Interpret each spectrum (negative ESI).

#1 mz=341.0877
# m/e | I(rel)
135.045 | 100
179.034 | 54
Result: Tentatively Caffeic acid 3-glucoside, O=C(O)C=Cc1ccc(O)c(OC2OC(CO)C(O)C(O)C2O)c1 or a related isomer (C15H18O9, [M-H]-). This scan alone may not settle the call. Estimated probability 0.60. Retention time: 203 s. CE 30.
Peak formulas, by exact mass: 135.045 C8H7O2- | 179.034 C9H7O4-
Chance of each structure for C15H18O9 [M-H]-: Caffeic acid 3-glucoside, O=C(O)C=Cc1ccc(O)c(OC2OC(CO)C(O)C(O)C2O)c1: 20% | O=C(O)C=Cc1cc(O)cc(OC2OC(CO)C(O)C(O)C2O)c1: 7% | Glucocaffeic acid, O=C(O)C=Cc1ccc(OC2OC(CO)C(O)C(O)C2O)c(O)c1: 6% | none of these: 67%

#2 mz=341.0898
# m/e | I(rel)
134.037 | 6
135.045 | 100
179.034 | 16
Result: Likely Caffeic acid 3-glucoside, O=C(O)C=Cc1ccc(O)c(OC2OC(CO)C(O)C(O)C2O)c1 or a close isomer (C15H18O9, [M-H]-). Class: Organooxygen compounds. Estimated probability 0.86. Retention time: 203 s. CE 30.
Peak formulas, by exact mass: 135.045 C8H7O2- | 179.034 C9H7O4-
Chance of each structure for C15H18O9 [M-H]-: Glucocaffeic acid, O=C(O)C=Cc1ccc(OC2OC(CO)C(O)C(O)C2O)c(O)c1: 10% | Caffeic acid hexoside, O=C(C=Cc1ccc(O)c(O)c1)OC1OC(CO)C(O)C(O)C1O: 10% | Caffeic acid 3-glucoside, O=C(O)C=Cc1ccc(O)c(OC2OC(CO)C(O)C(O)C2O)c1: 6% | none of these: 74%

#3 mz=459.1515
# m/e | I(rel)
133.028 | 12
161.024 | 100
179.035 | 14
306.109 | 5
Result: Tentatively CC(O)(CO)C(O)COC1OC(COC(=O)C=Cc2ccc(O)c(O)c2)C(O)C(O)C1O or a related isomer (C20H28O12, [M-H]-). Class: Fatty Acyls. Estimated probability 0.51. Retention time: 204 s. CE 30.
Peak formulas, by exact mass: 161.024 C9H5O3- | 179.035 C9H7O4-

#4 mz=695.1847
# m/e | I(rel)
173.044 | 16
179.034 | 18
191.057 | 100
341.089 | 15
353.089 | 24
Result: C31H35O18-; most likely C31H36O18 as [M-H]-. No structure assigned. Estimated probability 0.78. Retention time: 204 s. CE 30.
Peak formulas, by exact mass: 173.044 C7H9O5- | 179.034 C9H7O4- | 191.057 C7H11O6- | 353.089 C16H17O9-

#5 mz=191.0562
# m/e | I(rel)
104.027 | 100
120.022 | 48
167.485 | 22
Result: Composition C7H11O6-; not identified further. This scan alone may not settle the call. Retention time: 204 s. CE 30.

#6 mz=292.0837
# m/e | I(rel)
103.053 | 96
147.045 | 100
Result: Composition C14H14NO6-; not identified further. Class: Carboxylic acids and derivatives. This scan alone may not settle the call. Estimated probability 0.98. Retention time: 205 s. CE 30.
Peak formulas, by exact mass: 147.045 C9H7O2-

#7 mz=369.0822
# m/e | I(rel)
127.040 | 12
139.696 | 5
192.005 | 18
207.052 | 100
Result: Composition C16H17O10-; not identified further. This scan alone may not settle the call. Retention time: 206 s. CE 30.

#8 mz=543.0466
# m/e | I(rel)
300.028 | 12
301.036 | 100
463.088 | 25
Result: C21H19O15S-; most likely C21H20O15S as [M-H]-. No structure assigned. Class: Flavonoids. Estimated probability 0.99. Retention time: 206 s. CE 30.
Peak formulas, by exact mass: 300.028 C15H8O7-• | 301.036 C15H9O7- | 463.088 C21H19O12- loss of SO3

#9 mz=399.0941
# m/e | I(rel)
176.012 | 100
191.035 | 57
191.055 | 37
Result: Tentative composition C17H19O11-. This scan alone may not settle the call. Estimated probability 0.74. Retention time: 209 s. CE 30.
Peak formulas, by exact mass: 191.035 C10H7O4-

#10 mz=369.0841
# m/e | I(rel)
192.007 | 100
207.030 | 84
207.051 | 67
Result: Tentatively fraxin, COc1cc2ccc(=O)oc2c(OC2OC(CO)C(O)C(O)C2O)c1O or a related isomer (C16H18O10, [M-H]-). Estimated probability 0.52. Retention time: 211 s. CE 30.
Peak formulas, by exact mass: 207.030 C10H7O5- | 207.051 C7H11O7-
Chance of each structure for C16H18O10 [M-H]-: fraxin, COc1cc2ccc(=O)oc2c(OC2OC(CO)C(O)C(O)C2O)c1O: 34% | 5-Hydroxy-6-methoxycoumarin 7-glucoside, COc1c(OC2OC(CO)C(O)C(O)C2O)cc2oc(=O)ccc2c1O: 7% | COc1cc2ccc(=O)oc2c(O)c1OC1OC(CO)C(O)C(O)C1O: 4% | none of these: 55%

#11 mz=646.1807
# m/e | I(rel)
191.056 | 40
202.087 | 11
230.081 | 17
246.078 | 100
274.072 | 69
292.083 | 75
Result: Candidate ion formulas, none certain: C30H32NO15-, score 0.43. Retention time: 212 s. CE 30.

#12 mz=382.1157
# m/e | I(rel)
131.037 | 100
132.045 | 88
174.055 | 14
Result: Composition C17H20NO9-; not identified further. Estimated probability 0.98. Retention time: 212 s. CE 30.
Peak formulas, by exact mass: 131.037 C8H5NO-• | 132.045 C8H6NO- | 174.055 C10H8NO2-

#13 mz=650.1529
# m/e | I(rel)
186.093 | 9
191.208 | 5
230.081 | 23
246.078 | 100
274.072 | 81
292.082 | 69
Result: Candidate ion formulas, none certain: C32H28NO14-, score 0.76. The first would be C32H29NO14 as [M-H]-. If C32H28NO14-: main product ions: 292.082 C14H14NO6-, 274.072 C14H12NO5-, 246.078 C13H12NO4-, 230.081 C13H12NO3-, 186.093 C12H12NO-. Retention time: 215 s. CE 30.

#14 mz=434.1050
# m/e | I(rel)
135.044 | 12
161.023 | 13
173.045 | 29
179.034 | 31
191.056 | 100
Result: Reads as multiply charged ion. Another ion of the same compound would help confirm this. Estimated probability 0.90. Retention time: 216 s. CE 30.

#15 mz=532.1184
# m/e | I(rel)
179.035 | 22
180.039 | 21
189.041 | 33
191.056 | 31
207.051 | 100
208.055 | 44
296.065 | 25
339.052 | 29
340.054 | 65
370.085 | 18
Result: Tentative composition C25H23O13-. What was isolated is the M+1 isotope of that ion. Estimated probability 0.90. Retention time: 216 s. CE 30.

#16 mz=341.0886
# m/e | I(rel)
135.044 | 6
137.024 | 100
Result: Tentative composition C15H17O9-. Estimated probability 0.81. Retention time: 216 s. CE 30.
Peak formulas, by exact mass: 135.044 C8H7O2- | 137.024 C7H5O3-

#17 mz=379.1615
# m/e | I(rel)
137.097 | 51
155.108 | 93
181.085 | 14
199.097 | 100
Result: C16H27O10-; most likely C16H28O10 as [M-H]-. No structure assigned. Class: Fatty Acyls. Estimated probability 0.71. Retention time: 217 s. CE 30.
Peak formulas, by exact mass: 137.097 C9H13O- | 155.108 C9H15O2- | 199.097 C10H15O4-

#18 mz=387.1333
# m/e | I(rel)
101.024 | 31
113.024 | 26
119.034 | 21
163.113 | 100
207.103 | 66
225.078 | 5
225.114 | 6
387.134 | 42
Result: Candidate ion formulas, none certain: C18H19N4O6-, score 0.08. Small ions: 163.113 C11H15O-, 113.024 C5H5O3-, 101.024 C4H5O3-. The spectrum may be mixed. Retention time: 219 s. CE 30.

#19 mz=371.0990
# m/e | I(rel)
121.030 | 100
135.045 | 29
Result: Tentative composition C16H19O10-. Estimated probability 0.81. Retention time: 220 s. CE 30.
Peak formulas, by exact mass: 121.030 C7H5O2- | 135.045 C8H7O2-

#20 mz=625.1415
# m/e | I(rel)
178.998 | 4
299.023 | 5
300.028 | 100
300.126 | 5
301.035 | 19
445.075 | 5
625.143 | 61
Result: Likely Quercetin 3-O-sophoroside, O=c1c(OC2OC(CO)C(O)C(O)C2OC2OC(CO)C(O)C(O)C2O)c(-c2ccc(O)c(O)c2)oc2cc(O)cc(O)c12 or a close isomer (C27H30O17, [M-H]-). Class: Flavonoids. Estimated probability 0.83. Retention time: 220 s. CE 30.
Peak formulas, by exact mass: 300.028 C15H8O7-• | 301.035 C15H9O7- | 445.075 C21H17O11- | 625.143 precursor
Chance of each structure for C27H30O17 [M-H]-: Quercetin 3-O-sophoroside, O=c1c(OC2OC(CO)C(O)C(O)C2OC2OC(CO)C(O)C(O)C2O)c(-c2ccc(O)c(O)c2)oc2cc(O)cc(O)c12: 11% | none of these: 89%

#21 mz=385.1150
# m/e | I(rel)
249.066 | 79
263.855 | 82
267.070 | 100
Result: Tentative composition C17H21O10-. This scan alone may not settle the call. Some main peaks are unassigned, so the spectrum may be mixed. Retention time: 221 s. CE 30.

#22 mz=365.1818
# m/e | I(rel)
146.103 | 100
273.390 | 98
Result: Tentative composition C16H29O9-. This scan alone may not settle the call. Some main peaks are unassigned, so the spectrum may be mixed. Retention time: 221 s. CE 30.

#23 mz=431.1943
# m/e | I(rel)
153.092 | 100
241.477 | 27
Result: Tentative composition C20H31O10-. This scan alone may not settle the call. Estimated probability 0.90. Retention time: 222 s. CE 30.
Peak formulas, by exact mass: 153.092 C9H13O2-

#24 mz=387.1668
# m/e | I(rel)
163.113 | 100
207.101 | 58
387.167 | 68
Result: Likely 12:4+3O fatty acyl hexoside, O=C(O)CC1CCC(=O)C1CC=CCCOC1OC(CO)C(O)C(O)C1O or a close isomer (C18H28O9, [M-H]-). Class: Fatty Acyls. Estimated probability 0.72. Retention time: 222 s. CE 30.
Peak formulas, by exact mass: 163.113 C11H15O- | 387.167 precursor
Chance of each structure for C18H28O9 [M-H]-: 12:4+3O fatty acyl hexoside, O=C(O)CC1CCC(=O)C1CC=CCCOC1OC(CO)C(O)C(O)C1O: 43% | none of these: 57%

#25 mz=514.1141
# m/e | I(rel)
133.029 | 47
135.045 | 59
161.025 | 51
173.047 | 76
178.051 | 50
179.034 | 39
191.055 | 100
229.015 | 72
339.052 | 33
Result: Reads as multiply charged ion. Another ion of the same compound would help confirm this. Estimated probability 0.90. Retention time: 223 s. CE 30.

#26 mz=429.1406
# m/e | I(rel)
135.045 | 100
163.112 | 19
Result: Tentatively Bungeiside C, CC(=O)c1ccc(OC2OC(COC3OCC(O)C(O)C3O)C(O)C(O)C2O)cc1 or a related isomer (C19H26O11, [M-H]-). Estimated probability 0.54. Retention time: 223 s. CE 30.
Peak formulas, by exact mass: 135.045 C8H7O2- | 163.112 C11H15O-
Chance of each structure for C19H26O11 [M-H]-: Bungeiside C, CC(=O)c1ccc(OC2OC(COC3OCC(O)C(O)C3O)C(O)C(O)C2O)cc1: 8% | CC(=O)c1ccc(OC2OC(COC3OCC(O)(CO)C3O)C(O)C(O)C2O)cc1: 7% | none of these: 85%

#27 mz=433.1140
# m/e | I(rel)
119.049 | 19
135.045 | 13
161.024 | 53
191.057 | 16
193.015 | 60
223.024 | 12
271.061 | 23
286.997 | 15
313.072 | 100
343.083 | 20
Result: Likely Hemiphloin, O=C1CC(c2ccc(O)cc2)Oc2cc(O)c(C3OC(CO)C(O)C(O)C3O)c(O)c21 or a close isomer (C21H22O10, [M-H]-). Estimated probability 0.73. Retention time: 223 s. CE 30.
Peak formulas, by exact mass: 119.049 C8H7O- | 135.045 C8H7O2- | 161.024 C9H5O3- | 223.024 C10H7O6- | 271.061 C15H11O5- | 313.072 C17H13O6- | 343.083 C18H15O7- loss of C3H6O3
Chance of each structure for C21H22O10 [M-H]-: Hemiphloin, O=C1CC(c2ccc(O)cc2)Oc2cc(O)c(C3OC(CO)C(O)C(O)C3O)c(O)c21: 17% | 8-C-Glucosylnaringenin, O=C1CC(c2ccc(O)cc2)Oc2c1c(O)cc(O)c2C1OC(CO)C(O)C(O)C1O: 14% | none of these: 69%

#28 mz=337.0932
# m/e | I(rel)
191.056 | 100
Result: Likely O=C(C=Cc1ccc(O)cc1)OC1CC(O)(C(=O)O)CC(O)C1O or a close isomer (C16H18O8, [M-H]-). Class: Organooxygen compounds. Estimated probability 0.81. Retention time: 224 s. CE 30.
Peak formulas, by exact mass: 191.056 C7H11O6-
Chance of each structure for C16H18O8 [M-H]-: O=C(C=Cc1ccc(O)cc1)OC1CC(O)(C(=O)O)CC(O)C1O: 28% | O=C(C=Cc1ccc(O)cc1)OC1(C(=O)O)CC(O)C(O)C(O)C1: 13% | 4-P-Coumaroylquinic acid, O=C(C=Cc1ccc(O)cc1)OC1C(O)CC(O)(C(=O)O)CC1O: 3% | O=C(C=Cc1ccc(O)cc1)OC(=O)C1(O)CC(O)C(O)C(O)C1: 3% | none of these: 53%

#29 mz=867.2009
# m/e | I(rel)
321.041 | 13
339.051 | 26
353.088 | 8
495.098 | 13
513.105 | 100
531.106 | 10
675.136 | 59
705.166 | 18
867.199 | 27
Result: Tentative composition C41H39O21-. Estimated probability 0.60. Retention time: 225 s. CE 30.
Peak formulas, by exact mass: 339.051 C18H11O7- | 353.088 C16H17O9- | 495.098 C18H23O16- | 513.105 C25H21O12- | 675.136 C34H27O15- | 705.166 C32H33O18- | 867.199 precursor

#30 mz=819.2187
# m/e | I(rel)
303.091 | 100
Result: Tentative composition C34H43O23-. This scan alone may not settle the call. Retention time: 226 s. CE 30.

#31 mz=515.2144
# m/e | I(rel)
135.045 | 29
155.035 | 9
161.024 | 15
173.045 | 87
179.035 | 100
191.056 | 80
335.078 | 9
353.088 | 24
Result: Candidate ion formulas, none certain: C24H35O12-, score 0.94. The first would be C24H36O12 as [M-H]-. If C24H35O12-: assigned ions: 353.088 C16H17O9-, 191.056 C7H11O6-, 179.035 C9H7O4-, 173.045 C7H9O5-, 161.024 C9H5O3-, 155.035 C7H7O4-, 135.045 C8H7O2-. The spectrum may be mixed. Retention time: 226 s. CE 30.

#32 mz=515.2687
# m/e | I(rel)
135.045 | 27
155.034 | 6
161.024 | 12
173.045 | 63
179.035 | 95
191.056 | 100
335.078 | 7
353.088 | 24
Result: Reads as multiply charged ion. Another ion of the same compound would help confirm this. Estimated probability 0.90. The spectrum may be mixed. Retention time: 227 s. CE 30.

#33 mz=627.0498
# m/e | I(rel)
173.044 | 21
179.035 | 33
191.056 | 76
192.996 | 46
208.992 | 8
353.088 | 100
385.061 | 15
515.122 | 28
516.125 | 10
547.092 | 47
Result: C25H23O15S2-; most likely C25H24O15S2 as [M-H]-. No structure assigned. Class: Organooxygen compounds. Estimated probability 0.82. Retention time: 228 s. CE 30.
Peak formulas, by exact mass: 173.044 C7H9O5- | 179.035 C9H7O4- | 192.996 C9H5O3S- | 208.992 C9H5O4S- | 547.092 C25H23O12S- loss of SO3

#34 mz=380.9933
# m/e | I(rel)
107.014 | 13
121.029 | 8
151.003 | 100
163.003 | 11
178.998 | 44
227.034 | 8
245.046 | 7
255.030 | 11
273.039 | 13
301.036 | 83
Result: Tentatively quercetin 3'-sulfate, O=c1c(O)c(-c2ccc(O)c(OS(=O)(=O)O)c2)oc2cc(O)cc(O)c12 or a related isomer (C15H10O10S, [M-H]-). Class: Flavonoids. Estimated probability 0.52. Retention time: 228 s. CE 30.
Peak formulas, by exact mass: 121.029 C7H5O2- | 227.034 C13H7O4- | 245.046 C13H9O5- | 301.036 C15H9O7- loss of SO3
Chance of each structure for C15H10O10S [M-H]-: Quercetin 3-O-sulfate, O=c1c(OS(=O)(=O)O)c(-c2ccc(O)c(O)c2)oc2cc(O)cc(O)c12: 30% | quercetin 3'-sulfate, O=c1c(O)c(-c2ccc(O)c(OS(=O)(=O)O)c2)oc2cc(O)cc(O)c12: 19% | O=c1c(O)c(-c2ccc(OS(=O)(=O)O)c(O)c2)oc2cc(O)cc(O)c12: 11% | none of these: 40%

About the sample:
Organism: Ipomoea batatas
Acquired on: Shimadzu LCMS-9030
Preparation in this study: Leaves ground in liquid nitrogen, extracted with 80% ice-cold methanol, sonicated, centrifuged, filtered (0.22 µm). Reversed-phase C18 UHPLC, Shimadzu LCMS-9030 qTOF, negative mode.
Material: leaves
Extract: 80% methanol
Method: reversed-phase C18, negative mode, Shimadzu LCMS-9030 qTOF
Strain: Blesbok
This injection: number: 4
Study: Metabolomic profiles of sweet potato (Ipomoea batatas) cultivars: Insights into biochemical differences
